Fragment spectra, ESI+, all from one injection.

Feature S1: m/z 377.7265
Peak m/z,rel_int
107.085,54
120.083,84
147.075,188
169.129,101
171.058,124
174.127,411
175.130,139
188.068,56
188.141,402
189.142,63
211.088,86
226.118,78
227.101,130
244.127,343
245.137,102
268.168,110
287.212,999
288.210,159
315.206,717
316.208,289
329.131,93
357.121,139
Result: Low-mass fragments fit 174.127 C12H16N+, 147.075 C5H11N2O3+, 107.085 C8H11+. Eluted at 439 s.

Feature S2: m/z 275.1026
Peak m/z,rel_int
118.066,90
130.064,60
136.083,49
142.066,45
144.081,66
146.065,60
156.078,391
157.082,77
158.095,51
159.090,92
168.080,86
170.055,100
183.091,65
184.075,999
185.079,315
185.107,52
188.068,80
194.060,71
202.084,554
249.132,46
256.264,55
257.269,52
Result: Low-mass fragments fit 159.090 C10H11N2+, 158.095 C11H12N+, 130.064 C9H8N+. Eluted at 468 s.

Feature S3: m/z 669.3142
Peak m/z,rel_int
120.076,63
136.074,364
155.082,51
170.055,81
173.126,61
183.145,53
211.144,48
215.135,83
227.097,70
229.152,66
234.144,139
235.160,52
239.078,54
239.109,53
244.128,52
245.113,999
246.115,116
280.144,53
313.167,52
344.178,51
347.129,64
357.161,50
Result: Best ion formula, uncertain: C39H45N2O8+. Eluted at 435 s.

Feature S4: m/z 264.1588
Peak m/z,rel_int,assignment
103.054,69,C8H7+
105.058,36,
120.044,55,C7H6NO+
120.080,999,C8H10N+
121.083,134,
131.049,54,C9H7O+
146.064,28,
149.060,39,
166.084,117,C9H12NO2+
171.063,36,
203.926,21,
262.220,23,
Result: [M+H]+ of C15H21NO3; a weak lead is 2-(4-methylpentanoylamino)-3-phenylpropanoic acid, CC(C)CCC(=O)NC(Cc1ccccc1)C(=O)O or something close to it. Eluted at 457 s.

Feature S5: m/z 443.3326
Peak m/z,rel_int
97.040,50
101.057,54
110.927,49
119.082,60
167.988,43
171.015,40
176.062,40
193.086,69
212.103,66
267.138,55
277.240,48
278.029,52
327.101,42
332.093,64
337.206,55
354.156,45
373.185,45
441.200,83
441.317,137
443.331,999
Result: Best ion formula, uncertain: C23H48NaO6+. This ion alone may not settle the call. Eluted at 584 s.

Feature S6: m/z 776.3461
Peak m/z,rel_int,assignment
136.074,148,C8H10NO+
159.075,127,C6H11N2O3+
187.069,57,
197.126,82,C10H17N2O2+
203.102,999,
204.105,128,
225.123,198,C14H15N3+•
226.115,45,
229.153,37,
261.124,46,C19H17O+
294.149,65,C8H20N7O5+
322.139,37,
340.150,116,
366.164,96,
383.191,184,
384.197,59,
411.186,732,
412.188,93,
437.192,219,
438.201,42,
546.253,81,
574.248,60,
Result: C35H50N7O13+; most likely C35H49N7O13 as [M+H]+. No structure assigned. Class: Polypeptides. Eluted at 452 s.

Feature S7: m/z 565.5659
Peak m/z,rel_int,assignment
136.076,24,
164.085,24,
229.093,25,
229.148,52,
257.129,30,
281.292,197,C18H37N2+
282.277,905,C18H36NO+
283.280,199,
284.289,24,
290.048,26,
299.304,188,C18H39N2O+
300.308,63,
303.138,25,
309.321,144,
310.309,999,C20H40NO+
311.311,272,
312.317,27,
327.336,146,C20H43N2O+
386.254,27,
562.417,75,
563.410,27,
565.569,72,
Result: Likely N-[2-(hexadecanoylamino)ethyl]octadecanamide, CCCCCCCCCCCCCCCCCC(=O)NCCNC(=O)CCCCCCCCCCCCCCC or a close isomer (C36H72N2O2, [M+H]+). Eluted at 555 s.
Chance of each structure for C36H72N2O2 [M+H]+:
- N-[2-(hexadecanoylamino)ethyl]octadecanamide, CCCCCCCCCCCCCCCCCC(=O)NCCNC(=O)CCCCCCCCCCCCCCC: 0.72
- not listed: 0.28

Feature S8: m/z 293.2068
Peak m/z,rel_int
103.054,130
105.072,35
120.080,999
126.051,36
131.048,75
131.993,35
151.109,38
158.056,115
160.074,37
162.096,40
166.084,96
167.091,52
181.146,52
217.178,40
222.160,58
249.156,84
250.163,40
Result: Formula candidates: C13H29N2O5+ (64% of fragment height). Eluted at 508 s.

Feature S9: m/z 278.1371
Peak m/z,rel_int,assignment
103.053,66,C8H7+
110.078,52,
117.075,49,
120.078,683,
121.080,100,
131.049,55,C9H7O+
143.046,49,
149.022,999,C8H5O3+
150.026,172,
156.088,62,
166.088,78,
194.153,51,C12H20NO+
203.107,65,
219.051,49,
224.126,52,C12H18NO3+
Result: Best ion formula, uncertain: C15H20NO4+. A better scan would help confirm this. Eluted at 520 s.

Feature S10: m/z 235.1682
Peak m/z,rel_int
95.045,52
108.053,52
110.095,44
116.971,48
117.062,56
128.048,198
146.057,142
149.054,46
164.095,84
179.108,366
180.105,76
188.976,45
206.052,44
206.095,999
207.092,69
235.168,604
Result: Composition C15H23O2+; not identified further. A better scan would help confirm this. Eluted at 506 s.

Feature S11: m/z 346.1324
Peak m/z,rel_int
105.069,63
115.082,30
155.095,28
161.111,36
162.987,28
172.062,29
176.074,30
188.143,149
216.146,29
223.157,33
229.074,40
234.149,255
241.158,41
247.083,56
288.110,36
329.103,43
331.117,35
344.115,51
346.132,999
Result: Losses from the precursor: NH3 to 329.103. Low-mass fragments fit 105.069 C8H9+. Eluted at 476 s.

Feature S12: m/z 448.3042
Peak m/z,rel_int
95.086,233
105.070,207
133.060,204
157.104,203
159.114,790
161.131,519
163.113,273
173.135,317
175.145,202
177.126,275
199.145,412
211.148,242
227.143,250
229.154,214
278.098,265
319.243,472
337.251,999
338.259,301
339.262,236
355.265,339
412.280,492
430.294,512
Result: C26H42NO5+; most likely C26H41NO5 as [M+H]+. No structure assigned. Eluted at 448 s.

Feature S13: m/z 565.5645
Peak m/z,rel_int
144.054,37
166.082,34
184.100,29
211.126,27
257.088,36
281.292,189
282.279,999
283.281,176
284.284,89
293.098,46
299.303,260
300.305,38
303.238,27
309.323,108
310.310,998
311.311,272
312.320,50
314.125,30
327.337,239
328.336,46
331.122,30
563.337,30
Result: Composition C36H73N2O2+; not identified further. A better scan would help confirm this. Eluted at 584 s.

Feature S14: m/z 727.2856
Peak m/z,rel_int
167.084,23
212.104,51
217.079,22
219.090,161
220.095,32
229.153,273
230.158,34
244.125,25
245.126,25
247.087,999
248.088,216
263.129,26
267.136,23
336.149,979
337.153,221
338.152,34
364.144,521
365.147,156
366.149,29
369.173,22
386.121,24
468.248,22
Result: Possibly a dimer of the ion at 364.144. Eluted at 447 s.

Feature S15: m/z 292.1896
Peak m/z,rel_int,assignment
103.052,161,
109.104,46,
120.080,999,C8H10N+
121.083,131,
130.059,74,
131.044,49,
150.060,43,
163.146,45,C12H19+
166.086,149,
167.001,53,
167.084,48,
201.098,134,
221.164,64,
229.095,55,
247.107,90,
247.142,51,
248.119,46,
249.159,52,
275.074,43,
Result: C17H26NO3+; most likely C17H25NO3 as [M+H]+. No structure assigned. Class: Carboxylic acids and derivatives. A better scan would help confirm this. Eluted at 510 s.

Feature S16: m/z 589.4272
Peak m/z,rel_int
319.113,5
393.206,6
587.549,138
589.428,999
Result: Best ion formula, uncertain: C30H62NaO9+. This ion alone may not settle the call. Eluted at 587 s.

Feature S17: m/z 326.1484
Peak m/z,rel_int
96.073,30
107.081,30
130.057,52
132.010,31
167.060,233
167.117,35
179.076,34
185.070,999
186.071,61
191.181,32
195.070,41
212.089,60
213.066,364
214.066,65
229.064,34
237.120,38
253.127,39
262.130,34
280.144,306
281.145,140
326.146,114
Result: Composition C18H20N3O3+; not identified further. A better scan would help confirm this. Eluted at 531 s.

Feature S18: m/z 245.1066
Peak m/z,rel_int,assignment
120.079,15,
124.087,31,
131.027,11,
132.089,16,
134.057,14,
153.068,15,
172.114,12,
191.082,23,
192.083,11,
199.146,13,
204.085,21,
216.086,16,
217.087,426,C16H11N+•
218.095,564,C16H12N+
219.097,65,
220.102,13,
229.094,17,
230.084,15,
243.091,120,
245.106,999,C17H13N2+ precursor
Result: C17H13N2+; most likely C17H12N2 as [M+H]+. No structure assigned. A better scan would help confirm this. Eluted at 479 s.

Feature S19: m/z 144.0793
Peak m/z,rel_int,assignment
103.052,148,C8H7+
115.052,651,C9H7+
116.058,154,
117.065,709,
118.053,44,
127.052,123,C10H7+
128.049,186,C9H6N+
129.062,40,
134.053,38,
140.048,48,
141.059,71,
142.062,163,
144.079,999,C10H10N+ precursor
Result: Composition C10H10N+; not identified further. Eluted at 475 s.

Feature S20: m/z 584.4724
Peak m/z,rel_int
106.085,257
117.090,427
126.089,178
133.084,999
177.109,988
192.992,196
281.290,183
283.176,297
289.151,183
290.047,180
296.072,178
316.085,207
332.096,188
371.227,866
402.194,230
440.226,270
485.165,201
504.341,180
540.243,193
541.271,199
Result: Best ion formula, uncertain: C30H66NO9+. A better scan would help confirm this. Eluted at 594 s.

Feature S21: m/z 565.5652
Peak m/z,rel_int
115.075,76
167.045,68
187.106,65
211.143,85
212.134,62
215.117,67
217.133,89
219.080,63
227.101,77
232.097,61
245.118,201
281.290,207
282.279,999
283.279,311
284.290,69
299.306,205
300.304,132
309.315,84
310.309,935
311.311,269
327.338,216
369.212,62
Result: Best ion formula, uncertain: C36H73N2O2+. A better scan would help confirm this. Eluted at 533 s.

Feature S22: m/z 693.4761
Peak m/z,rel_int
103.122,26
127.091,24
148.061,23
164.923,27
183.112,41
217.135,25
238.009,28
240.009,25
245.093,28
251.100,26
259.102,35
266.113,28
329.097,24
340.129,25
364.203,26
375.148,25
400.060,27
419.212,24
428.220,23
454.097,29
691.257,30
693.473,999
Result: Best ion formula, uncertain: C34H70NaO12+. This ion alone may not settle the call. Eluted at 539 s.

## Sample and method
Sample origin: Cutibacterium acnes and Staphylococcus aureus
Instrument: maXis
Study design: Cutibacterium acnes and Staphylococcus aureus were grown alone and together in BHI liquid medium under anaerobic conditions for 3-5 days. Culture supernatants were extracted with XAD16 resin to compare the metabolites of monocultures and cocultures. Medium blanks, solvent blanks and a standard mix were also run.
This injection: strain: KPA171202 and JE2; method: C18 reversed phase, ESI positive, maXis Q-TOF; treatment: coculture; material: culture supernatant XAD16 extract; medium: BHI liquid medium; setting: anaerobic culture
Title: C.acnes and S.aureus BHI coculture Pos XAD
